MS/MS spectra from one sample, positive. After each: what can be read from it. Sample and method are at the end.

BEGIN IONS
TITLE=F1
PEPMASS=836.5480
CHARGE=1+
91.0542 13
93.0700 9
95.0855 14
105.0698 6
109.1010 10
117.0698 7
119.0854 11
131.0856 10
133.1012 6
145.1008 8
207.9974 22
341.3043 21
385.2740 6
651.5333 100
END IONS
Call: Low-mass fragments fit 145.1008 C11H13+, 133.1012 C10H13+, 131.0856 C10H11+, 119.0854 C9H11+, 117.0698 C9H9+, 109.1010 C8H13+, 105.0698 C8H9+, 95.0855 C7H11+, 93.0700 C7H9+, 91.0542 C7H7+. Formula: undetermined. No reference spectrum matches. It comes off at 544 s.

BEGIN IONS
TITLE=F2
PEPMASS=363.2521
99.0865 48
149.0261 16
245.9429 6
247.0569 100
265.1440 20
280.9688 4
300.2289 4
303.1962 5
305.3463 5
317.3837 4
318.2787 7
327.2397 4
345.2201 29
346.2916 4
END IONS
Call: Ion formula probably C22H35O4+. Much of the strong signal is not assigned to this ion. It comes off at 566 s.

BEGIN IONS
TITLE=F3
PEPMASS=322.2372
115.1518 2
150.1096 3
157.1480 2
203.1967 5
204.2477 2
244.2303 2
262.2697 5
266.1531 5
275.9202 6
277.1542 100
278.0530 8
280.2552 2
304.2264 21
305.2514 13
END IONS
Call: Ion formula probably C19H32NO3+. Much of the strong signal is not assigned to this ion. It comes off at 668 s.

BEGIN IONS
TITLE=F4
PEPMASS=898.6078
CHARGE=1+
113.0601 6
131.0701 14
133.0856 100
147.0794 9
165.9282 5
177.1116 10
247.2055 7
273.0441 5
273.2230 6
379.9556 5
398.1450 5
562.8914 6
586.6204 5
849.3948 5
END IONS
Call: Ion formula probably C45H88NO16+. Estimated probability 0.59. It comes off at 692 s.
Assigned peaks: m/z 113.0601 C6H9O2+ | m/z 131.0701 C6H11O3+ | m/z 133.0856 C6H13O3+ | m/z 147.0794 C10H11O+ | m/z 177.1116 C8H17O4+ | m/z 247.2055 C17H27O+ | m/z 273.0441 C7H13O11+ | m/z 398.1450 C18H24NO9+
Possible structures for C45H84O16 [M+NH4]+ (probability): 0.08 CCCCCCCCCc1ccc(OCCOCCOCCOCCOCCOCCOCCOCCOCCOCCOCCOCCOCCOCCOCCO)cc1 | 0.06 CCCCCCCCCc1ccccc1OCCOCCOCCOCCOCCOCCOCCOCCOCCOCCOCCOCCOCCOCCOCCO | 0.04 CCCCCC(C)(CC)c1ccc(OCCOCCOCCOCCOCCOCCOCCOCCOCCOCCOCCOCCOCCOCCOCCO)cc1 | 0.04 CCCCCCC(C)(C)c1ccc(OCCOCCOCCOCCOCCOCCOCCOCCOCCOCCOCCOCCOCCOCCOCCO)cc1 | 0.78 other

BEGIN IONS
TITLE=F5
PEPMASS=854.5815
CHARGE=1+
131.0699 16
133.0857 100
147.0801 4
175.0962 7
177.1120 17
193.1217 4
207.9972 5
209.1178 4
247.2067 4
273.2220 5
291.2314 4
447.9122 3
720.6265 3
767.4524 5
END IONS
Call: [M+NH4]+ of C43H80O15; a weak lead is CCCCCCCCCc1ccc(OCCOCCOCCOCCOCCOCCOCCOCCOCCOCCOCCOCCOCCOCCO)cc1 or something close to it. Estimated probability 0.51. It comes off at 693 s.
Assigned peaks: m/z 131.0699 C6H11O3+ | m/z 133.0857 C6H13O3+ | m/z 147.0801 C10H11O+ | m/z 175.0962 C8H15O4+ | m/z 177.1120 C8H17O4+ | m/z 209.1178 C12H17O3+ | m/z 273.2220 C19H29O+
Possible structures for C43H80O15 [M+NH4]+ (probability): 0.11 CCCCCCCCCc1ccc(OCCOCCOCCOCCOCCOCCOCCOCCOCCOCCOCCOCCOCCOCCO)cc1 | 0.04 CCC(C)CCC(CC)c1ccc(OCCOCCOCCOCCOCCOCCOCCOCCOCCOCCOCCOCCOCCOCCO)cc1 | 0.03 CCCCCCC(C)(C)c1ccc(OCCOCCOCCOCCOCCOCCOCCOCCOCCOCCOCCOCCOCCOCCO)cc1 | 0.82 other

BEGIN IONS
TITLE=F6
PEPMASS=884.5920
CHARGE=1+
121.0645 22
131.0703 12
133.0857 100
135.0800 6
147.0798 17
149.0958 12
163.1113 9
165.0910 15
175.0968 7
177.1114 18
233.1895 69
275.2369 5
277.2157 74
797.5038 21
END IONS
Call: C44H86NO16+; most likely C44H82O16 as [M+NH4]+. No structure assigned. Estimated probability 0.71. It comes off at 715 s.
Assigned peaks: m/z 121.0645 C8H9O+ | m/z 131.0703 C6H11O3+ | m/z 133.0857 C6H13O3+ | m/z 135.0800 C9H11O+ | m/z 147.0798 C10H11O+ | m/z 149.0958 C10H13O+ | m/z 163.1113 C11H15O+ | m/z 165.0910 C10H13O2+ | m/z 175.0968 C8H15O4+ | m/z 177.1114 C8H17O4+ | m/z 233.1895 C16H25O+ | m/z 275.2369 C19H31O+ | m/z 277.2157 C18H29O2+
Possible structures for C44H82O16 [M+NH4]+ (probability): 0.42 CC(C)(C)CC(C)(C)c1ccc(OCCOCCOCCOCCOCCOCCOCCOCCOCCOCCOCCOCCOCCOCCOCCO)cc1 | 0.12 CCCCCCCCc1ccc(OCCOCCOCCOCCOCCOCCOCCOCCOCCOCCOCCOCCOCCOCCOCCO)cc1 | 0.46 other

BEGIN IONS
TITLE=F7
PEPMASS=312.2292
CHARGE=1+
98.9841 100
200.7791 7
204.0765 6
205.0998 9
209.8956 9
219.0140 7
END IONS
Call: Ion formula probably C14H35NO4P+. Likely class: Organic phosphoric acids and derivatives. A better scan would help confirm this. Estimated probability 0.71. It comes off at 724 s.
Assigned peaks: m/z 98.9841 H4O4P+

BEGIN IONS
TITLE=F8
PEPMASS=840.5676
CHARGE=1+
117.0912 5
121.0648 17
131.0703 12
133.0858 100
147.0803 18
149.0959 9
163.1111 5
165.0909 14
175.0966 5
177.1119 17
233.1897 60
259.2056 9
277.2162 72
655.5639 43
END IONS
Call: C42H82NO15+; most likely C42H78O15 as [M+NH4]+. No structure assigned. Estimated probability 0.88. It comes off at 725 s.
Assigned peaks: m/z 117.0912 C6H13O2+ | m/z 121.0648 C8H9O+ | m/z 131.0703 C6H11O3+ | m/z 133.0858 C6H13O3+ | m/z 147.0803 C10H11O+ | m/z 149.0959 C10H13O+ | m/z 163.1111 C11H15O+ | m/z 165.0909 C10H13O2+ | m/z 175.0966 C8H15O4+ | m/z 177.1119 C8H17O4+ | m/z 233.1897 C16H25O+ | m/z 259.2056 C18H27O+ | m/z 277.2162 C18H29O2+
Possible structures for C42H78O15 [M+NH4]+ (probability): 0.45 Triton X-100.14, CC(C)(C)CC(C)(C)c1ccc(OCCOCCOCCOCCOCCOCCOCCOCCOCCOCCOCCOCCOCCOCCO)cc1 | 0.15 CCCCCCCCc1ccc(OCCOCCOCCOCCOCCOCCOCCOCCOCCOCCOCCOCCOCCOCCO)cc1 | 0.40 other

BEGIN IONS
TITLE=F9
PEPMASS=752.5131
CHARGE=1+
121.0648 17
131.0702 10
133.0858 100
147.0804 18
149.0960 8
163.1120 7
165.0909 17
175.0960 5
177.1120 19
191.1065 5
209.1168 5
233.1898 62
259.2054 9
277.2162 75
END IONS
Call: [M+NH4]+ of C38H70O13; a weak lead is CC(C)(C)CC(C)(C)c1ccc(OCCOCCOCCOCCOCCOCCOCCOCCOCCOCCOCCOCCO)cc1 or something close to it. Estimated probability 0.51. It comes off at 727 s.
Assigned peaks: m/z 121.0648 C8H9O+ | m/z 131.0702 C6H11O3+ | m/z 133.0858 C6H13O3+ | m/z 147.0804 C10H11O+ | m/z 149.0960 C10H13O+ | m/z 163.1120 C11H15O+ | m/z 165.0909 C10H13O2+ | m/z 175.0960 C8H15O4+ | m/z 177.1120 C8H17O4+ | m/z 191.1065 C12H15O2+ | m/z 209.1168 C12H17O3+ | m/z 233.1898 C16H25O+ | m/z 259.2054 C18H27O+ | m/z 277.2162 C18H29O2+
Possible structures for C38H70O13 [M+NH4]+ (probability): 0.42 CC(C)(C)CC(C)(C)c1ccc(OCCOCCOCCOCCOCCOCCOCCOCCOCCOCCOCCOCCO)cc1 | 0.17 CCCCCCCCc1ccc(OCCOCCOCCOCCOCCOCCOCCOCCOCCOCCOCCOCCO)cc1 | 0.41 other

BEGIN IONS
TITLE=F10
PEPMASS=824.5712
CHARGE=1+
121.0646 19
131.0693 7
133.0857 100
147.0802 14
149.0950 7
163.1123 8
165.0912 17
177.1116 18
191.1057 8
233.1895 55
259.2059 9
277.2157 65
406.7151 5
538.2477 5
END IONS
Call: Low-mass fragments fit 165.0912 C10H13O2+, 163.1123 C11H15O+, 133.0857 C6H13O3+, 121.0646 C8H9O+. Commonly read as 133.0857 (polyethylene glycol unit), though other structures fit. Formula: undetermined. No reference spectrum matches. It comes off at 730 s.

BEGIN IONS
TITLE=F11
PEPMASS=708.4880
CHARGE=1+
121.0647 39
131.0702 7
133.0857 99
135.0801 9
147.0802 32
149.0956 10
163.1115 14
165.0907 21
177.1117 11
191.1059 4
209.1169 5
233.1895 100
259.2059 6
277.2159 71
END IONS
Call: C36H70NO12+; most likely C36H66O12 as [M+NH4]+. No structure assigned. Estimated probability 0.89. It comes off at 736 s.
Assigned peaks: m/z 121.0647 C8H9O+ | m/z 131.0702 C6H11O3+ | m/z 133.0857 C6H13O3+ | m/z 135.0801 C9H11O+ | m/z 147.0802 C10H11O+ | m/z 149.0956 C10H13O+ | m/z 163.1115 C11H15O+ | m/z 165.0907 C10H13O2+ | m/z 177.1117 C8H17O4+ | m/z 191.1059 C12H15O2+ | m/z 209.1169 C12H17O3+ | m/z 233.1895 C16H25O+ | m/z 259.2059 C18H27O+ | m/z 277.2159 C18H29O2+
Possible structures for C36H66O12 [M+NH4]+ (probability): 0.44 Octoxynol-11, CC(C)(C)CC(C)(C)c1ccc(OCCOCCOCCOCCOCCOCCOCCOCCOCCOCCOCCO)cc1 | 0.20 CCCCCCCCc1ccc(OCCOCCOCCOCCOCCOCCOCCOCCOCCOCCOCCO)cc1 | 0.36 other

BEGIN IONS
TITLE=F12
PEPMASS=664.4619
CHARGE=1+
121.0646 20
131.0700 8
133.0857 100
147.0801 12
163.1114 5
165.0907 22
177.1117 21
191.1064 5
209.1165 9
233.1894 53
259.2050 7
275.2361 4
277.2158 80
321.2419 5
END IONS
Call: [M+NH4]+ of C34H62O11; a weak lead is Oxtoxynol-10, CC(C)(C)CC(C)(C)c1ccc(OCCOCCOCCOCCOCCOCCOCCOCCOCCOCCO)cc1 or something close to it. Likely class: Benzene and substituted derivatives. Estimated probability 0.51. It comes off at 745 s.
Assigned peaks: m/z 121.0646 C8H9O+ | m/z 131.0700 C6H11O3+ | m/z 133.0857 C6H13O3+ | m/z 147.0801 C10H11O+ | m/z 163.1114 C11H15O+ | m/z 165.0907 C10H13O2+ | m/z 177.1117 C8H17O4+ | m/z 191.1064 C12H15O2+ | m/z 209.1165 C12H17O3+ | m/z 233.1894 C16H25O+ | m/z 259.2050 C18H27O+ | m/z 275.2361 C19H31O+ | m/z 277.2158 C18H29O2+ | m/z 321.2419 C20H33O3+
Possible structures for C34H62O11 [M+NH4]+ (probability): 0.29 Oxtoxynol-10, CC(C)(C)CC(C)(C)c1ccc(OCCOCCOCCOCCOCCOCCOCCOCCOCCOCCO)cc1 | 0.09 CCCCCCCCc1ccc(OCCOCCOCCOCCOCCOCCOCCOCCOCCOCCO)cc1 | 0.03 CCCCCC(C)(C)c1ccc(OCCOCCOCCOCCOCCOCCOCCOCCOCCOCCO)cc1 | 0.59 other

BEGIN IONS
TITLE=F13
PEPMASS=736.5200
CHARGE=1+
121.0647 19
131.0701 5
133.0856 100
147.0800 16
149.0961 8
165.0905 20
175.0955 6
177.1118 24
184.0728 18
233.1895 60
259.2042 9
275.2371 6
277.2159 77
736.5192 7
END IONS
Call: Low-mass fragments fit 149.0961 C10H13O+, 131.0701 C6H11O3+, 121.0647 C8H9O+. Formula: undetermined. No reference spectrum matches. It comes off at 749 s.

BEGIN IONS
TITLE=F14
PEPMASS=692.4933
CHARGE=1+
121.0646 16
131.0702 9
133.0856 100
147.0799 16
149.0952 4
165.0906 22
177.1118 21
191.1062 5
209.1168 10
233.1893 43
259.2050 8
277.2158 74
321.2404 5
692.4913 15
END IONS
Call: C36H70NO11+; most likely C36H66O11 as [M+NH4]+. No structure assigned. Estimated probability 0.85. It comes off at 760 s.
Assigned peaks: m/z 121.0646 C8H9O+ | m/z 131.0702 C6H11O3+ | m/z 133.0856 C6H13O3+ | m/z 147.0799 C10H11O+ | m/z 149.0952 C10H13O+ | m/z 165.0906 C10H13O2+ | m/z 177.1118 C8H17O4+ | m/z 191.1062 C12H15O2+ | m/z 209.1168 C12H17O3+ | m/z 233.1893 C16H25O+ | m/z 259.2050 C18H27O+ | m/z 277.2158 C18H29O2+ | m/z 692.4913 precursor
Possible structures for C36H66O11 [M+NH4]+ (probability): 0.10 CCCCCCCCCc1ccc(OCCOCCOCCOCCOCCOCCOCCOCCOCCOCCOC)cc1 | 0.90 other

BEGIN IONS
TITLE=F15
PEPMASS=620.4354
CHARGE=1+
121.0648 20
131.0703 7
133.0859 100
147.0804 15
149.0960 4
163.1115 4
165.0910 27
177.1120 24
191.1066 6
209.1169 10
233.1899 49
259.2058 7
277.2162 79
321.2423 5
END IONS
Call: [M+NH4]+ of C32H58O10; a weak lead is CCCCCCCCc1ccc(OCCOCCOCCOCCOCCOCCOCCOCCOCCO)cc1 or something close to it. Likely class: Benzene and substituted derivatives. Estimated probability 0.52. It comes off at 762 s.
Assigned peaks: m/z 121.0648 C8H9O+ | m/z 131.0703 C6H11O3+ | m/z 133.0859 C6H13O3+ | m/z 147.0804 C10H11O+ | m/z 149.0960 C10H13O+ | m/z 163.1115 C11H15O+ | m/z 165.0910 C10H13O2+ | m/z 177.1120 C8H17O4+ | m/z 191.1066 C12H15O2+ | m/z 209.1169 C12H17O3+ | m/z 233.1899 C16H25O+ | m/z 259.2058 C18H27O+ | m/z 277.2162 C18H29O2+ | m/z 321.2423 C20H33O3+
Possible structures for C32H58O10 [M+NH4]+ (probability): 0.30 Igepal CA, CC(C)(C)CC(C)(C)c1ccc(OCCOCCOCCOCCOCCOCCOCCOCCOCCO)cc1 | 0.14 CCCCCCCCc1ccc(OCCOCCOCCOCCOCCOCCOCCOCCOCCO)cc1 | 0.56 other

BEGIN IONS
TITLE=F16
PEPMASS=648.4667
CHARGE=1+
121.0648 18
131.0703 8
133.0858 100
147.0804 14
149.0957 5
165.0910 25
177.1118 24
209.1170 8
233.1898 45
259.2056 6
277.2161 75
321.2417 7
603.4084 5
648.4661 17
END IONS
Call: C34H66NO10+; most likely C34H62O10 as [M+NH4]+. No structure assigned. Likely class: Benzene and substituted derivatives. Estimated probability 0.90. It comes off at 769 s.
Assigned peaks: m/z 121.0648 C8H9O+ | m/z 131.0703 C6H11O3+ | m/z 147.0804 C10H11O+ | m/z 149.0957 C10H13O+ | m/z 165.0910 C10H13O2+ | m/z 209.1170 C12H17O3+ | m/z 233.1898 C16H25O+ | m/z 259.2056 C18H27O+ | m/z 277.2161 C18H29O2+ | m/z 321.2417 C20H33O3+ | m/z 603.4084 C32H59O10+ (C2H7N lost) | m/z 648.4661 precursor
Possible structures for C34H62O10 [M+NH4]+ (probability): 0.19 CCOCCOCCOCCOCCOCCOCCOCCOCCOCCOc1ccc(C(C)(C)CC(C)(C)C)cc1 (in silico) | 0.81 other

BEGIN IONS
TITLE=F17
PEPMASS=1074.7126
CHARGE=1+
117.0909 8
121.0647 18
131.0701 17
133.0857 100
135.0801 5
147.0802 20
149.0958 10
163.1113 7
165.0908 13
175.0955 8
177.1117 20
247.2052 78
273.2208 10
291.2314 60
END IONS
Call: Ion formula probably C53H104NO20+. Estimated probability 0.53. It comes off at 773 s.
Assigned peaks: m/z 117.0909 C6H13O2+ | m/z 121.0647 C8H9O+ | m/z 131.0701 C6H11O3+ | m/z 133.0857 C6H13O3+ | m/z 135.0801 C9H11O+ | m/z 147.0802 C10H11O+ | m/z 149.0958 C10H13O+ | m/z 163.1113 C11H15O+ | m/z 165.0908 C10H13O2+ | m/z 175.0955 C8H15O4+ | m/z 177.1117 C8H17O4+ | m/z 247.2052 C17H27O+ | m/z 273.2208 C19H29O+ | m/z 291.2314 C19H31O2+
Possible structures for C53H100O20 [M+NH4]+ (probability): 0.44 CCCCCCCCCc1ccc(OCCOCCOCCOCCOCCOCCOCCOCCOCCOCCOCCOCCOCCOCCOCCOCCOCCOCCOCCO)cc1 | 0.56 other

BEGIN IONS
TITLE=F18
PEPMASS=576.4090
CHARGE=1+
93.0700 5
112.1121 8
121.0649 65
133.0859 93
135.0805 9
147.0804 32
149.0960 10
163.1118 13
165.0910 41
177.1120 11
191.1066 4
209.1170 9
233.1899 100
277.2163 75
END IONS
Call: [M+NH4]+ of C30H54O9; a weak lead is Anapoe-X-114, CC(C)(C)CC(C)(C)c1ccc(OCCOCCOCCOCCOCCOCCOCCOCCO)cc1 or something close to it. Estimated probability 0.52. It comes off at 774 s.
Assigned peaks: m/z 93.0700 C7H9+ | m/z 121.0649 C8H9O+ | m/z 133.0859 C6H13O3+ | m/z 135.0805 C9H11O+ | m/z 147.0804 C10H11O+ | m/z 149.0960 C10H13O+ | m/z 163.1118 C11H15O+ | m/z 165.0910 C10H13O2+ | m/z 177.1120 C8H17O4+ | m/z 191.1066 C12H15O2+ | m/z 209.1170 C12H17O3+ | m/z 233.1899 C16H25O+ | m/z 277.2163 C18H29O2+
Possible structures for C30H54O9 [M+NH4]+ (probability): 0.35 Anapoe-X-114, CC(C)(C)CC(C)(C)c1ccc(OCCOCCOCCOCCOCCOCCOCCOCCO)cc1 | 0.65 other

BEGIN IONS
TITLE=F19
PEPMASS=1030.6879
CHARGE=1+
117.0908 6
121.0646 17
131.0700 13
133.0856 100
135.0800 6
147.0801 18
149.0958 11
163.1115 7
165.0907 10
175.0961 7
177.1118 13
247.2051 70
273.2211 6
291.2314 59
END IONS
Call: Tentatively CCCCCCCCCc1ccc(OCCOCCOCCOCCOCCOCCOCCOCCOCCOCCOCCOCCOCCOCCOCCOCCOCCOCCO)cc1 (C51H96O19, [M+NH4]+). Estimated probability 0.68. It comes off at 778 s.
Assigned peaks: m/z 117.0908 C6H13O2+ | m/z 121.0646 C8H9O+ | m/z 131.0700 C6H11O3+ | m/z 133.0856 C6H13O3+ | m/z 135.0800 C9H11O+ | m/z 147.0801 C10H11O+ | m/z 149.0958 C10H13O+ | m/z 163.1115 C11H15O+ | m/z 165.0907 C10H13O2+ | m/z 175.0961 C8H15O4+ | m/z 177.1118 C8H17O4+ | m/z 247.2051 C17H27O+ | m/z 273.2211 C19H29O+ | m/z 291.2314 C19H31O2+
Possible structures for C51H96O19 [M+NH4]+ (probability): 0.68 CCCCCCCCCc1ccc(OCCOCCOCCOCCOCCOCCOCCOCCOCCOCCOCCOCCOCCOCCOCCOCCOCCOCCO)cc1 | 0.32 other

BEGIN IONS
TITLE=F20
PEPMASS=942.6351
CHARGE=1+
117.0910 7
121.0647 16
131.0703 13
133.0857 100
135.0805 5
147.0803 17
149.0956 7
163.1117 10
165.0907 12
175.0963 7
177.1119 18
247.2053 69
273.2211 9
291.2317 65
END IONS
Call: [M+NH4]+ of C47H88O17; a weak lead is CCCCCCCCCc1ccc(OCCOCCOCCOCCOCCOCCOCCOCCOCCOCCOCCOCCOCCOCCOCCOCCO)cc1 or something close to it. Estimated probability 0.51. It comes off at 780 s.
Assigned peaks: m/z 117.0910 C6H13O2+ | m/z 121.0647 C8H9O+ | m/z 131.0703 C6H11O3+ | m/z 133.0857 C6H13O3+ | m/z 135.0805 C9H11O+ | m/z 147.0803 C10H11O+ | m/z 149.0956 C10H13O+ | m/z 163.1117 C11H15O+ | m/z 165.0907 C10H13O2+ | m/z 175.0963 C8H15O4+ | m/z 177.1119 C8H17O4+ | m/z 247.2053 C17H27O+ | m/z 273.2211 C19H29O+ | m/z 291.2317 C19H31O2+
Possible structures for C47H88O17 [M+NH4]+ (probability): 0.19 CCCCCCCCCc1ccc(OCCOCCOCCOCCOCCOCCOCCOCCOCCOCCOCCOCCOCCOCCOCCOCCO)cc1 | 0.05 CCCCCC(C)(CC)c1ccc(OCCOCCOCCOCCOCCOCCOCCOCCOCCOCCOCCOCCOCCOCCOCCOCCO)cc1 | 0.04 CCCCCCC(C)(C)c1ccc(OCCOCCOCCOCCOCCOCCOCCOCCOCCOCCOCCOCCOCCOCCOCCOCCO)cc1 | 0.03 CCCC(C)(CC(C)C)c1ccc(OCCOCCOCCOCCOCCOCCOCCOCCOCCOCCOCCOCCOCCOCCOCCOCCO)cc1 | 0.69 other

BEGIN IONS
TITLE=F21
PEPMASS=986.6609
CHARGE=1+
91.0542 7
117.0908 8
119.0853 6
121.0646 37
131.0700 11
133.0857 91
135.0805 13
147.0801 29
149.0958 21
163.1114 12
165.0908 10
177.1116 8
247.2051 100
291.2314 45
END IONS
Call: Tentatively CCCCCCCCCc1ccc(OCCOCCOCCOCCOCCOCCOCCOCCOCCOCCOCCOCCOCCOCCOCCOCCOCCO)cc1 (C49H92O18, [M+NH4]+). Estimated probability 0.60. It comes off at 782 s.
Assigned peaks: m/z 91.0542 C7H7+ | m/z 117.0908 C6H13O2+ | m/z 119.0853 C9H11+ | m/z 121.0646 C8H9O+ | m/z 131.0700 C6H11O3+ | m/z 133.0857 C6H13O3+ | m/z 135.0805 C9H11O+ | m/z 147.0801 C10H11O+ | m/z 149.0958 C10H13O+ | m/z 163.1114 C11H15O+ | m/z 165.0908 C10H13O2+ | m/z 177.1116 C8H17O4+ | m/z 247.2051 C17H27O+ | m/z 291.2314 C19H31O2+
Possible structures for C49H92O18 [M+NH4]+ (probability): 0.60 CCCCCCCCCc1ccc(OCCOCCOCCOCCOCCOCCOCCOCCOCCOCCOCCOCCOCCOCCOCCOCCOCCO)cc1 | 0.40 other

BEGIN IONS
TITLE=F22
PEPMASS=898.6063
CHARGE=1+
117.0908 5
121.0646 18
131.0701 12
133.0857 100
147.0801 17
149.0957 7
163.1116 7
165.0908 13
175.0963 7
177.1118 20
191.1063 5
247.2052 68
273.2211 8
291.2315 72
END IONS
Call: [M+NH4]+ of C45H84O16; a weak lead is CCCCCCCCCc1ccc(OCCOCCOCCOCCOCCOCCOCCOCCOCCOCCOCCOCCOCCOCCOCCO)cc1 or something close to it. Estimated probability 0.52. It comes off at 787 s.
Assigned peaks: m/z 117.0908 C6H13O2+ | m/z 121.0646 C8H9O+ | m/z 131.0701 C6H11O3+ | m/z 133.0857 C6H13O3+ | m/z 147.0801 C10H11O+ | m/z 149.0957 C10H13O+ | m/z 163.1116 C11H15O+ | m/z 165.0908 C10H13O2+ | m/z 175.0963 C8H15O4+ | m/z 177.1118 C8H17O4+ | m/z 191.1063 C12H15O2+ | m/z 247.2052 C17H27O+ | m/z 273.2211 C19H29O+ | m/z 291.2315 C19H31O2+
Possible structures for C45H84O16 [M+NH4]+ (probability): 0.13 CCCCCCCCCc1ccc(OCCOCCOCCOCCOCCOCCOCCOCCOCCOCCOCCOCCOCCOCCOCCO)cc1 | 0.04 CCCCCC(C)(CC)c1ccc(OCCOCCOCCOCCOCCOCCOCCOCCOCCOCCOCCOCCOCCOCCOCCO)cc1 | 0.83 other

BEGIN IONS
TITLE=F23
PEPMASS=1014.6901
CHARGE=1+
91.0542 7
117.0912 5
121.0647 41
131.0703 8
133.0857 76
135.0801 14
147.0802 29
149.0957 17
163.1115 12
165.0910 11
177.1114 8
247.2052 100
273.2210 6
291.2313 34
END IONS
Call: Low-mass fragments fit 133.0857 C6H13O3+, 131.0703 C6H11O3+, 121.0647 C8H9O+, 117.0912 C6H13O2+, 91.0542 C7H7+. Commonly read as 133.0857 (polyethylene glycol unit), though other structures fit. Formula: undetermined. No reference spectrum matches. It comes off at 789 s.

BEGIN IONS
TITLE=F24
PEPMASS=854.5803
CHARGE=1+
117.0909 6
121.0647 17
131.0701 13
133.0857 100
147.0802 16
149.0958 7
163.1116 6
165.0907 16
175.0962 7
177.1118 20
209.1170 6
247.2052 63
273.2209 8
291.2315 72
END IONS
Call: [M+NH4]+ of C43H80O15; a weak lead is CCCCCCCCCc1ccc(OCCOCCOCCOCCOCCOCCOCCOCCOCCOCCOCCOCCOCCOCCO)cc1 or something close to it. Estimated probability 0.52. It comes off at 790 s.
Assigned peaks: m/z 117.0909 C6H13O2+ | m/z 121.0647 C8H9O+ | m/z 131.0701 C6H11O3+ | m/z 133.0857 C6H13O3+ | m/z 147.0802 C10H11O+ | m/z 149.0958 C10H13O+ | m/z 163.1116 C11H15O+ | m/z 165.0907 C10H13O2+ | m/z 175.0962 C8H15O4+ | m/z 177.1118 C8H17O4+ | m/z 209.1170 C12H17O3+ | m/z 247.2052 C17H27O+ | m/z 273.2209 C19H29O+ | m/z 291.2315 C19H31O2+
Possible structures for C43H80O15 [M+NH4]+ (probability): 0.12 CCCCCCCCCc1ccc(OCCOCCOCCOCCOCCOCCOCCOCCOCCOCCOCCOCCOCCOCCO)cc1 | 0.04 CCC(C)CCC(CC)c1ccc(OCCOCCOCCOCCOCCOCCOCCOCCOCCOCCOCCOCCOCCOCCO)cc1 | 0.03 CCCCCCC(C)(C)c1ccc(OCCOCCOCCOCCOCCOCCOCCOCCOCCOCCOCCOCCOCCOCCO)cc1 | 0.81 other

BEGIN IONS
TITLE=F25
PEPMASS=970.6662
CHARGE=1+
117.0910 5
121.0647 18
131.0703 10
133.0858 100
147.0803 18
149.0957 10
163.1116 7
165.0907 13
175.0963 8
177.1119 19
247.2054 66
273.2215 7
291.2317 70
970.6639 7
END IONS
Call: Low-mass fragments fit 163.1116 C11H15O+, 133.0858 C6H13O3+, 131.0703 C6H11O3+, 121.0647 C8H9O+, 117.0910 C6H13O2+. Commonly read as 133.0858 (polyethylene glycol unit), though other structures fit. Formula: undetermined. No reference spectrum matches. It comes off at 792 s.

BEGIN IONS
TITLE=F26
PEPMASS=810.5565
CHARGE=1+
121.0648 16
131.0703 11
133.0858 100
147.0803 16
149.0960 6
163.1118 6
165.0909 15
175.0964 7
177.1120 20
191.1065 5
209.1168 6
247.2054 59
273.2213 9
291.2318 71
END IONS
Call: [M+NH4]+ of C41H76O14; a weak lead is CCCCCCCCCc1ccc(OCCOCCOCCOCCOCCOCCOCCOCCOCCOCCOCCOCCOCCO)cc1 or something close to it. Likely class: Phenol ethers. Estimated probability 0.53. It comes off at 794 s.
Assigned peaks: m/z 121.0648 C8H9O+ | m/z 131.0703 C6H11O3+ | m/z 133.0858 C6H13O3+ | m/z 147.0803 C10H11O+ | m/z 149.0960 C10H13O+ | m/z 163.1118 C11H15O+ | m/z 165.0909 C10H13O2+ | m/z 175.0964 C8H15O4+ | m/z 177.1120 C8H17O4+ | m/z 191.1065 C12H15O2+ | m/z 209.1168 C12H17O3+ | m/z 247.2054 C17H27O+ | m/z 273.2213 C19H29O+ | m/z 291.2318 C19H31O2+
Possible structures for C41H76O14 [M+NH4]+ (probability): 0.22 CCCCCCCCCc1ccc(OCCOCCOCCOCCOCCOCCOCCOCCOCCOCCOCCOCCOCCO)cc1 | 0.06 CCC(C)CCC(CC)c1ccc(OCCOCCOCCOCCOCCOCCOCCOCCOCCOCCOCCOCCOCCO)cc1 | 0.05 CCCCCCC(C)(C)c1ccc(OCCOCCOCCOCCOCCOCCOCCOCCOCCOCCOCCOCCOCCO)cc1 | 0.04 CCCCCC(C)(CC)c1ccc(OCCOCCOCCOCCOCCOCCOCCOCCOCCOCCOCCOCCOCCO)cc1 | 0.63 other

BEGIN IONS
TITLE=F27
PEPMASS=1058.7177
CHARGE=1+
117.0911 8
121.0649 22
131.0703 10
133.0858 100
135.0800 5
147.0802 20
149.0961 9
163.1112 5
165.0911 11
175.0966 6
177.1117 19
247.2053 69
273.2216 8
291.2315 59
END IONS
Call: Low-mass fragments fit 149.0961 C10H13O+, 133.0858 C6H13O3+, 131.0703 C6H11O3+, 121.0649 C8H9O+, 117.0911 C6H13O2+. Commonly read as 133.0858 (polyethylene glycol unit), though other structures fit. Formula: undetermined. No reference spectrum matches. It comes off at 796 s.

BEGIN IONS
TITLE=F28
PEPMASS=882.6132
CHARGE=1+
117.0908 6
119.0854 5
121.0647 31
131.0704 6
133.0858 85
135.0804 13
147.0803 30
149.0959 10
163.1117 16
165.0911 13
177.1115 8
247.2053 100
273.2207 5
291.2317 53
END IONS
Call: Low-mass fragments fit 163.1117 C11H15O+, 149.0959 C10H13O+, 135.0804 C9H11O+, 133.0858 C6H13O3+, 131.0704 C6H11O3+, 121.0647 C8H9O+, 117.0908 C6H13O2+. Commonly read as 133.0858 (polyethylene glycol unit), though other structures fit. Formula: undetermined. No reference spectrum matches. It comes off at 797 s.

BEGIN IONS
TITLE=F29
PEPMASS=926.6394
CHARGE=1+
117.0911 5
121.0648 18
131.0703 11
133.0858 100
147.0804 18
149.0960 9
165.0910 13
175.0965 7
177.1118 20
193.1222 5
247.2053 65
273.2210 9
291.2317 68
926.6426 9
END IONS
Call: Low-mass fragments fit 149.0960 C10H13O+, 133.0858 C6H13O3+, 131.0703 C6H11O3+, 121.0648 C8H9O+, 117.0911 C6H13O2+. Commonly read as 133.0858 (polyethylene glycol unit), though other structures fit. Formula: undetermined. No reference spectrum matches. It comes off at 798 s.

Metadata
Organism or sample type: Mus musculus
Mass spectrometer: LTQ Orbitrap Velos Pro
Sample: time: 1 days; material: lung; method: lipidomics LC-MS/MS positive mode, LTQ Orbitrap Velos Pro
Dataset: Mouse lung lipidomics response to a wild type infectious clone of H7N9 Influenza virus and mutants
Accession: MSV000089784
